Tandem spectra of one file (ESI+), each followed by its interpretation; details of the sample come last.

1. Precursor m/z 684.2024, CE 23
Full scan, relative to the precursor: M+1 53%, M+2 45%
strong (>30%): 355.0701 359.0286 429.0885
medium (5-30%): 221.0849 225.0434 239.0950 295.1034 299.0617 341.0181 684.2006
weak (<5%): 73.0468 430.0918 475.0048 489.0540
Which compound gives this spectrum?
Likely siloxane background ion. RT = 124 s

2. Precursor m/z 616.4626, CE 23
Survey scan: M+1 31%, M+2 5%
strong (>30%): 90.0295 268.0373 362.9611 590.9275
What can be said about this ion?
Tentative composition C30H66NO11+. A better scan would help confirm this. Some main peaks are unassigned, so the spectrum may be mixed. RT = 132 s

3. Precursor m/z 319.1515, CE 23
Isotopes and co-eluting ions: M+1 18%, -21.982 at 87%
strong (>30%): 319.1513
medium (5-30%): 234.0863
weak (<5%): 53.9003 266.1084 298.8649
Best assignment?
Tentative composition C16H24NaO5+. RT = 136 s

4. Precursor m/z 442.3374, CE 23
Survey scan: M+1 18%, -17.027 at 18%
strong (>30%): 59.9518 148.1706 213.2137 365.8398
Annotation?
Tentative composition C21H48NO8+. A better scan would help confirm this. RT = 127 s

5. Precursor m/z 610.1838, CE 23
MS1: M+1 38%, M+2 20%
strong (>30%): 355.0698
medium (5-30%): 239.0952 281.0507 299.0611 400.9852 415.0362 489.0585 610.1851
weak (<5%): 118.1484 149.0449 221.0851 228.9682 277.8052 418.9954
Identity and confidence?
Likely siloxane background ion. RT = 138 s

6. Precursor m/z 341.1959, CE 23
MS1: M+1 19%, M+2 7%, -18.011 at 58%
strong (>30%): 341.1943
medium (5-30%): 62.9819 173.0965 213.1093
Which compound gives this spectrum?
Tentative composition C18H29O6+. Another ion of the same compound would help confirm this. RT = 130 s

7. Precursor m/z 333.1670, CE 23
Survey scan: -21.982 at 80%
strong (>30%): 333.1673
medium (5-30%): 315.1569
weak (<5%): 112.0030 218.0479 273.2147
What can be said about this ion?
Tentative composition C17H26NaO5+. RT = 128 s

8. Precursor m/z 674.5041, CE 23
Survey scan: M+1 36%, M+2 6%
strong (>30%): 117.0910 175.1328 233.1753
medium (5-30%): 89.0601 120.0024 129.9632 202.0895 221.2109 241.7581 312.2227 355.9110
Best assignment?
[M+NH4]+ of C33H68O12; a weak lead is PPG (11), CC(O)COC(C)COC(C)COC(C)COC(C)COC(C)COC(C)COC(C)COC(C)COC(C)COC(C)CO or something close to it. Likely class: Organooxygen compounds. A better scan would help confirm this. RT = 135 s.
Ranked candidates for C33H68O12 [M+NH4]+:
- 0.32 PPG (11), CC(O)COC(C)COC(C)COC(C)COC(C)COC(C)COC(C)COC(C)COC(C)COC(C)COC(C)CO
- 0.68 none of these
Fragment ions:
- 89.0601 C4H9O2+
- 117.0910 C6H13O2+
- 175.1328 C9H19O3+
- 233.1753 C12H25O4+

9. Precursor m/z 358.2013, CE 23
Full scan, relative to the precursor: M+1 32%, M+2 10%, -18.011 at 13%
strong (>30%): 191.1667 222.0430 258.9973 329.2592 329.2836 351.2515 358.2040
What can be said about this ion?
Tentative composition C21H28NO4+. A better scan would help confirm this. RT = 135 s

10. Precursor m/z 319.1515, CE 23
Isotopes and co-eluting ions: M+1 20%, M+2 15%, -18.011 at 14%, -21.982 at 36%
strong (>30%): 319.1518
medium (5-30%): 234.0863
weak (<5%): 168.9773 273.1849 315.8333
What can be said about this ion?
Tentative composition C16H24NaO5+. RT = 122 s.
Fragment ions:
- 234.0863 C11H15NaO4+•
- 319.1518 C16H24NaO5+ precursor

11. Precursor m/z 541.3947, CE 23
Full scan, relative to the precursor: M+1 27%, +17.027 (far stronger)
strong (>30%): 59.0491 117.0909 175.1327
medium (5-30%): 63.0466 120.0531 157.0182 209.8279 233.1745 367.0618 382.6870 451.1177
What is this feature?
[M+H]+ of C27H56O10, probably PPG (9), CC(O)COC(C)COC(C)COC(C)COC(C)COC(C)COC(C)COC(C)COC(C)CO. Likely class: Organooxygen compounds. RT = 131 s.
Ranked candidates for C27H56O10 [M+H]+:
- 0.88 PPG (9), CC(O)COC(C)COC(C)COC(C)COC(C)COC(C)COC(C)COC(C)COC(C)CO
- 0.12 none of these
Fragment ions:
- 59.0491 C3H7O+
- 117.0909 C6H13O2+
- 175.1327 C9H19O3+
- 233.1745 C12H25O4+

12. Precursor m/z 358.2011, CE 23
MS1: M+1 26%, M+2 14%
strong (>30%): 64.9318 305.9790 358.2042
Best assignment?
Tentative composition C21H28NO4+. A better scan would help confirm this. RT = 124 s

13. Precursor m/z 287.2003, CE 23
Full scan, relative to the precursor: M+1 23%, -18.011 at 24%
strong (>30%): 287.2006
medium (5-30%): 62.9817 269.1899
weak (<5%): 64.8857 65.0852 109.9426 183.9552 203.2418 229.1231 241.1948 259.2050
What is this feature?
Tentative composition C19H27O2+. RT = 134 s

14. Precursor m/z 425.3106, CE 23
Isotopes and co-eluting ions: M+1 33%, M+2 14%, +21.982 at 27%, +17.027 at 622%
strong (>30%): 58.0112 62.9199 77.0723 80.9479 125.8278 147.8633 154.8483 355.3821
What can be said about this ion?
The ion is C21H45O8+. A better scan would help confirm this. RT = 131 s

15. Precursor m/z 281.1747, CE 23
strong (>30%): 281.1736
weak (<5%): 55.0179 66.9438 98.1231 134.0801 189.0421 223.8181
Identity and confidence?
Tentative composition C16H25O4+. The spectrum may be mixed. RT = 135 s

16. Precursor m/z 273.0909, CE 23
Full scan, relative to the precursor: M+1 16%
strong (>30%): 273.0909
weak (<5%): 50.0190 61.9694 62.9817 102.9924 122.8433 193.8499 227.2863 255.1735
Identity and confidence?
Tentative composition C19H13O2+. A better scan would help confirm this. RT = 137 s

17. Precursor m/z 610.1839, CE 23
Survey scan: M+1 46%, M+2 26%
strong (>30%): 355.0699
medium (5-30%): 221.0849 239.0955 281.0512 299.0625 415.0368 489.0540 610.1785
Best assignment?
Likely siloxane background ion. RT = 127 s

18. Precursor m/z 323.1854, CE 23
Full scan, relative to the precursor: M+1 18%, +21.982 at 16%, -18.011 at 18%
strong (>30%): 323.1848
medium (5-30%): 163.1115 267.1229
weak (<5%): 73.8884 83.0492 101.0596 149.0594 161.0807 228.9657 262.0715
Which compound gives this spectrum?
Tentative composition C18H27O5+. RT = 131 s.
Fragment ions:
- 83.0492 C5H7O+
- 101.0596 C5H9O2+
- 149.0594 C9H9O2+
- 161.0807 C7H13O4+
- 163.1115 C11H15O+
- 267.1229 C14H19O5+ loss of C4H8
- 323.1848 C18H27O5+ precursor

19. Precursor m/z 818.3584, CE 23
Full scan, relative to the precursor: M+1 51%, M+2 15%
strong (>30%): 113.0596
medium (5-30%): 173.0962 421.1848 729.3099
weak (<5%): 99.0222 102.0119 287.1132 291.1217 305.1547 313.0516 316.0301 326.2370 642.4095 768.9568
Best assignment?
Tentative composition C41H56NO16+. RT = 136 s.
Fragment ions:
- 113.0596 C6H9O2+
- 173.0962 C12H13O+
- 421.1848 C22H29O8+
- 729.3099 C38H49O14+ loss of C3H7NO2

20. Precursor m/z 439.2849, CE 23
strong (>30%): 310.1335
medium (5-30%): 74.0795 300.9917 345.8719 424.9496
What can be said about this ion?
Tentative composition C29H35N4+. RT = 121 s.
Ranked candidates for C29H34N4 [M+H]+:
- 0.29 Ochrolifuanine A, CCC1CN2CCc3c([nH]c4ccccc34)C2CC1CC1NCCc2c1[nH]c1ccccc21
- 0.71 none of these
Fragment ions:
- 310.1335 C21H16N3+

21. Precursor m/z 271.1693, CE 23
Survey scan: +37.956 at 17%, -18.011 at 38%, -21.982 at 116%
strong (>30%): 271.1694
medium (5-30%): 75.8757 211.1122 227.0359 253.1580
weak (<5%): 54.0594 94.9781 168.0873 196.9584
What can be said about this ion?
Tentatively Trenbolone, CC12C=CC3=C4CCC(=O)C=C4CCC3C1CCC2O (C18H22O2, [M+H]+). RT = 133 s

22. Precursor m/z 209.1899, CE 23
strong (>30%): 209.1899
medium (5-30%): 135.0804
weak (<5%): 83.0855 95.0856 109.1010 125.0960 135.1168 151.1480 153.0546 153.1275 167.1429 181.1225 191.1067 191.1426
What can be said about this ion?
Likely formula C14H24O ([M+H]+, ion C14H25O+). The spectrum may be mixed. RT = 129 s

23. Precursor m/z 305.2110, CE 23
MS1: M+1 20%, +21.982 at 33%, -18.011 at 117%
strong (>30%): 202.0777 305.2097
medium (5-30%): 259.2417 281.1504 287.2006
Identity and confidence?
Tentative composition C19H29O3+. RT = 140 s

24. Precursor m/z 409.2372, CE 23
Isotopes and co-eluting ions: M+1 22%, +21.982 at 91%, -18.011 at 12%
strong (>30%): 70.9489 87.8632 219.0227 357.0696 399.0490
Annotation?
Tentative composition C26H33O4+. A better scan would help confirm this. RT = 136 s

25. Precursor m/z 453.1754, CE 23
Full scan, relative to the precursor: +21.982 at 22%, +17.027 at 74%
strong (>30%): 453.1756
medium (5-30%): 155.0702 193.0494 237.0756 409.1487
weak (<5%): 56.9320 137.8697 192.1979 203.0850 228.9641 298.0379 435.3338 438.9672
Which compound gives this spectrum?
Tentative composition C22H29O10+. A better scan would help confirm this. RT = 125 s.
Ranked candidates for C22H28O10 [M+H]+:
- 0.26 O=C1CCCCC(=O)OCCOCCOC(=O)c2cccc(c2)C(=O)OCCOCCO1
- 0.21 O=C1CCCCC(=O)OCCOCCOC(=O)c2ccccc2C(=O)OCCOCCO1
- 0.53 none of these
Fragment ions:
- 155.0702 C8H11O3+
- 193.0494 C10H9O4+
- 203.0850 C16H11+
- 237.0756 C12H13O5+
- 409.1487 C20H25O9+ loss of C2H4O
- 453.1756 C22H29O10+ precursor

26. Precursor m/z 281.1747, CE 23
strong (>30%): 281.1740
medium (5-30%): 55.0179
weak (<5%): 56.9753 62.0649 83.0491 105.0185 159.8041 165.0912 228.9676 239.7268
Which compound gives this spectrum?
Tentative composition C16H25O4+. The spectrum may be mixed. RT = 122 s.
Ranked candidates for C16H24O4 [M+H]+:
- 0.11 CC(C)=CC(=O)OC1CCCCC1OC(=O)C=C(C)C
- 0.89 none of these
Fragment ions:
- 55.0179 C3H3O+
- 83.0491 C5H7O+
- 105.0185 C3H5O4+
- 165.0912 C10H13O2+
- 281.1740 C16H25O4+ precursor

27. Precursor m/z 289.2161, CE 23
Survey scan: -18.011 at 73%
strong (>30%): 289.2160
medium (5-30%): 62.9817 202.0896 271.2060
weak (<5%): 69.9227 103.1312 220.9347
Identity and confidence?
Likely formula C19H28O2 ([M+H]+, ion C19H29O2+). RT = 137 s

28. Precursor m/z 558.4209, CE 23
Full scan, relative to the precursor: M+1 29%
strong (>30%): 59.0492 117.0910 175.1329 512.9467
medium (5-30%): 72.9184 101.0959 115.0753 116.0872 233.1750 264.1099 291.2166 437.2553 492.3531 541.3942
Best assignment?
[M+NH4]+ of C27H56O10, probably PPG (9), CC(O)COC(C)COC(C)COC(C)COC(C)COC(C)COC(C)COC(C)COC(C)CO. Likely class: Organooxygen compounds. RT = 135 s.
Ranked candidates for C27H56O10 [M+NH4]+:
- 0.86 PPG (9), CC(O)COC(C)COC(C)COC(C)COC(C)COC(C)COC(C)COC(C)COC(C)CO
- 0.14 none of these
Fragment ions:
- 59.0492 C3H7O+
- 101.0959 C6H13O+
- 115.0753 C6H11O2+
- 117.0910 C6H13O2+
- 175.1329 C9H19O3+
- 233.1750 C12H25O4+
- 291.2166 C15H31O5+
- 492.3531 C25H50NO8+ loss of C2H10O2
- 541.3942 C27H57O10+ loss of NH3

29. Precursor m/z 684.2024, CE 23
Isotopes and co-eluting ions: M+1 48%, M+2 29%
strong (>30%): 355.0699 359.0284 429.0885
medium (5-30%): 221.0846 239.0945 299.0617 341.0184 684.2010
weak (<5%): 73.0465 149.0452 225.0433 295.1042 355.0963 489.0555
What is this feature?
Likely siloxane background ion. RT = 135 s

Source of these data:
Species: Homo sapiens
Mass spectrometer: Thermo Orbitrap Exploris 240
This injection: treatment: mock infection; strain: HFF-hTERT fibroblasts; time: 48 hours post infection; material: cultured fibroblast cells; sample source: Primary human fibroblast cells (HFF); infection status: Uninfected
Project: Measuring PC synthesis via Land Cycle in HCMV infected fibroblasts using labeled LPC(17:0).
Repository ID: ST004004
